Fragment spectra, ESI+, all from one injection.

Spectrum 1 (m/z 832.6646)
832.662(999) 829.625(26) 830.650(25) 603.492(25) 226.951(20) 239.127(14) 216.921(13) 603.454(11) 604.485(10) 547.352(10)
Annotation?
Composition C48H91NNaO8+; not identified further. This ion alone may not settle the call. RT 610 s.

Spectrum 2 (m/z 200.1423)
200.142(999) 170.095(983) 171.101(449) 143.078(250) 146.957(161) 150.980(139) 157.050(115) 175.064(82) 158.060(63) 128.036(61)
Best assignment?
Composition C14H18N+; not identified further. This scan alone may not settle the call. RT 761 s.

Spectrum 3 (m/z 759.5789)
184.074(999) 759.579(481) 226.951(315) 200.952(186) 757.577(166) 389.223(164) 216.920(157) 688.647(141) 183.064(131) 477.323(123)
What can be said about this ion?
Fragments: 477.323 C27H46N2O3P+, 184.074 C5H15NO4P+. Tentatively the lipid SM 40:6;O2 (C45H81N2O6P, [M+H-H2O]+). Estimated probability 0.59. RT 655 s.

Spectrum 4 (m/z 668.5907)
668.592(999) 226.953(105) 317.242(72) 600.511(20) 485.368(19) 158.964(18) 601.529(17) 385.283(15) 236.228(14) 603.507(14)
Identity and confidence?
Best ion formula, uncertain: C42H79NNaO3+. This ion alone may not settle the call. RT 639 s.

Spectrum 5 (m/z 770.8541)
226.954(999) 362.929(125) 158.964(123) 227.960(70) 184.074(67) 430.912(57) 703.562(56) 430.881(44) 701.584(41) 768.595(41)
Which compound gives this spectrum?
Probably not a sample metabolite as such: salt cluster ion, C11H7O18F6Na10+. Estimated probability 0.90. RT 648 s.

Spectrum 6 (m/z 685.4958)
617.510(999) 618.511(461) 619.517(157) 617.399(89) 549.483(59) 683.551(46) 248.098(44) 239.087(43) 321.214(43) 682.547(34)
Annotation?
Likely siloxane background ion. This scan alone may not settle the call. Estimated probability 0.92. RT 620 s.

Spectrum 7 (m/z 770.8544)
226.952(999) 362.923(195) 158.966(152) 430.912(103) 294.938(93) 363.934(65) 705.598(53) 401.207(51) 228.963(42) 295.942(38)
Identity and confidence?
Probably not a sample metabolite as such: salt cluster ion, C11H7O18F6Na10+. This scan alone may not settle the call. Estimated probability 0.87. RT 676 s.

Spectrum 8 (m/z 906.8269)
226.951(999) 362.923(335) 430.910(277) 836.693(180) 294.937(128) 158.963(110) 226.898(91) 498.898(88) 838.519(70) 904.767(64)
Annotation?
Probably not a sample metabolite as such: salt cluster ion, C13H13O26Na14+. This scan alone may not settle the call. Estimated probability 0.85. RT 712 s.

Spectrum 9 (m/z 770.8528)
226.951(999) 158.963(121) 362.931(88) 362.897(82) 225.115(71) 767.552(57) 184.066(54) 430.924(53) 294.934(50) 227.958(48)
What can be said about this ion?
Probably not a sample metabolite as such: salt cluster ion, C11H7O18F6Na10+. This scan alone may not settle the call. Estimated probability 0.88. RT 651 s.

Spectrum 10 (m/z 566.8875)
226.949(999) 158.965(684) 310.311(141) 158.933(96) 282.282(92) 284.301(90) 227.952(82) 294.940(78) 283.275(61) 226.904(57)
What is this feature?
Likely inorganic or metal-containing ion. Estimated probability 0.80. RT 641 s.

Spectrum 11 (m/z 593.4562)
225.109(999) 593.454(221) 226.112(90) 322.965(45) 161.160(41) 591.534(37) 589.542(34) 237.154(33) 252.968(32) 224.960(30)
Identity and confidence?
Best ion formula, uncertain: C37H62NaO4+. This scan alone may not settle the call. Estimated probability 0.70. RT 654 s.
Possible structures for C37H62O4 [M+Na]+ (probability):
  CC(C)CCCC(C)C1CCC2C3CC=C4CC(OC(=O)CCCCCCCCC(=O)O)CCC4(C)C3CCC12C (24%)
  CCC(C)C(=O)OCCCCC(=O)OC1CCC2(C)C(=CCC3C2CCC2(C)C(C(C)CCCC(C)C)CCC32)C1 (6%)
  CCCCCCOC(=O)CCC(=O)OC1CCC2(C)C(=CCC3C2CCC2(C)C(C(C)CCCC(C)C)CCC32)C1 (4%)
  something else (66%)

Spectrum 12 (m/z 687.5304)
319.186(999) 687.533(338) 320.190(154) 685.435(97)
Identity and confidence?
Tentative formulas, best first: C41H71N2O6+ (67% of fragment height). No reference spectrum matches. RT 714 s.

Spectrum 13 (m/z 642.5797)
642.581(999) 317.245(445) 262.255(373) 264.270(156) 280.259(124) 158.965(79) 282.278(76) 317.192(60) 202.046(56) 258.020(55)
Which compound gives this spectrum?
Best ion formula, uncertain: C42H76NO3+. This scan alone may not settle the call. RT 640 s.

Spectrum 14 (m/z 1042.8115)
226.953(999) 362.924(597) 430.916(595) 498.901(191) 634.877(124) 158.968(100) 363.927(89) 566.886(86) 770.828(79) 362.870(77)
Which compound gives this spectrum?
Probably not a sample metabolite as such: salt cluster ion, C15H13O28F3Na15+. Estimated probability 0.95. RT 723 s.

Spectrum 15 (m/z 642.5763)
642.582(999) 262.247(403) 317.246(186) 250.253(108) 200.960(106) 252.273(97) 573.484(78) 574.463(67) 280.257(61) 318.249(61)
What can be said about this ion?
Best ion formula, uncertain: C42H76NO3+. This scan alone may not settle the call. RT 642 s.

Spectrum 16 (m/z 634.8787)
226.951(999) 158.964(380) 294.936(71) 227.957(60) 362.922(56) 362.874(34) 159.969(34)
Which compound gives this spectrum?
Likely inorganic or metal-containing ion. Estimated probability 0.80. RT 680 s.

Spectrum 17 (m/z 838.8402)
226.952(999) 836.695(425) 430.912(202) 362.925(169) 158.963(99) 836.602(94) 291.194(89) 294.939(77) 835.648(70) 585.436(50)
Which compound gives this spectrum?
Probably not a sample metabolite as such: salt cluster ion, C12H8O20F6Na11+. Estimated probability 0.89. RT 689 s.

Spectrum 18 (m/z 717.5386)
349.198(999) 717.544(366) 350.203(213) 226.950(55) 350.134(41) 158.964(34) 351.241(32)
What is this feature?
Best ion formula, uncertain: C45H74NaO5+. RT 718 s.

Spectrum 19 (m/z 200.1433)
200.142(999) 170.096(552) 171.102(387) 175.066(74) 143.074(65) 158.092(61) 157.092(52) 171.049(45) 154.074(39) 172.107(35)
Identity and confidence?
Likely formula C14H17N ([M+H]+, ion C14H18N+). This scan alone may not settle the call. Estimated probability 0.83. RT 774 s.

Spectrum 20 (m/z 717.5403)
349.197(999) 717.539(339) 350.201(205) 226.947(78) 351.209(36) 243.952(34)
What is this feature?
Best ion formula, uncertain: C45H74NaO5+. RT 717 s.

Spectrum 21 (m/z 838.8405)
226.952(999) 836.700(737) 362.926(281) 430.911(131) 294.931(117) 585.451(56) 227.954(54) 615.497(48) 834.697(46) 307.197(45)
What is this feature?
Probably not a sample metabolite as such: salt cluster ion, C12H8O20F6Na11+. This scan alone may not settle the call. Estimated probability 0.88. RT 690 s.

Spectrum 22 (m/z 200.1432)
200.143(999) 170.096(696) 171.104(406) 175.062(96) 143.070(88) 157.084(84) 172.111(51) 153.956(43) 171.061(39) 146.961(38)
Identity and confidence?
Likely formula C14H17N ([M+H]+, ion C14H18N+). This scan alone may not settle the call. Estimated probability 0.82. RT 775 s.

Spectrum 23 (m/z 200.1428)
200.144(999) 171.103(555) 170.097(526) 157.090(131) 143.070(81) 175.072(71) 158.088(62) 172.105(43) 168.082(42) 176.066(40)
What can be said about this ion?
Composition C14H18N+; not identified further. This scan alone may not settle the call. RT 805 s.

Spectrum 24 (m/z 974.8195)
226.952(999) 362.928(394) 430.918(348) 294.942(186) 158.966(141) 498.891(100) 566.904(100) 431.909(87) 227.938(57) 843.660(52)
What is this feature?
Best ion formula, uncertain: C63H108NO6+. This scan alone may not settle the call. Some main peaks are unassigned, so the spectrum may be mixed. RT 725 s.

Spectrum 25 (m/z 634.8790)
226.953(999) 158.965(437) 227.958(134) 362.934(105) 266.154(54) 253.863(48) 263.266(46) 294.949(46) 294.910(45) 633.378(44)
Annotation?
Likely inorganic or metal-containing ion. Estimated probability 0.80. RT 648 s.

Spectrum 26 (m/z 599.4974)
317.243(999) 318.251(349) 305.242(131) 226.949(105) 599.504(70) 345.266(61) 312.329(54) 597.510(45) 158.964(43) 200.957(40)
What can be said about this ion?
Tentative formulas, best first: C34H67N2O6+ (64% of fragment height). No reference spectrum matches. RT 638 s.

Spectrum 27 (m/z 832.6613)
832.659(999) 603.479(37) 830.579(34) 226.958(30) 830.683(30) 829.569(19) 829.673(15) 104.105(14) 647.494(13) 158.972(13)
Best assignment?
Composition C48H91NNaO8+; not identified further. This ion alone may not settle the call. RT 608 s.

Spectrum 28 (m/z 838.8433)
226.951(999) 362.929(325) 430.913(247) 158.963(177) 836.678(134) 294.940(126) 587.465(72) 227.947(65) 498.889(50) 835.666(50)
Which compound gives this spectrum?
Probably not a sample metabolite as such: salt cluster ion, C12H8O20F6Na11+. Estimated probability 0.89. RT 720 s.

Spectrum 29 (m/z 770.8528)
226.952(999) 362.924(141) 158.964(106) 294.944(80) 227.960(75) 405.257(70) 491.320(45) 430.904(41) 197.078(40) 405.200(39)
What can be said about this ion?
Probably not a sample metabolite as such: salt cluster ion, C11H7O18F6Na10+. Estimated probability 0.90. RT 672 s.

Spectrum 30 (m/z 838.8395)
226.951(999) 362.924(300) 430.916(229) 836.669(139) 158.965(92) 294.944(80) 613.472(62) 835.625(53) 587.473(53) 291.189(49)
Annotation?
Probably not a sample metabolite as such: salt cluster ion, C12H8O20F6Na11+. Estimated probability 0.89. RT 685 s.

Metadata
Source given for the study: animalia
Instrument: maXis
Preparation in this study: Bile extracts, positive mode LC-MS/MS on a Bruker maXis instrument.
Material: bile
Method: positive mode LC-MS/MS, maXis
Data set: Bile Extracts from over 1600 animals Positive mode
Tags: Bile Acids, Animals, Bile Salts
Repository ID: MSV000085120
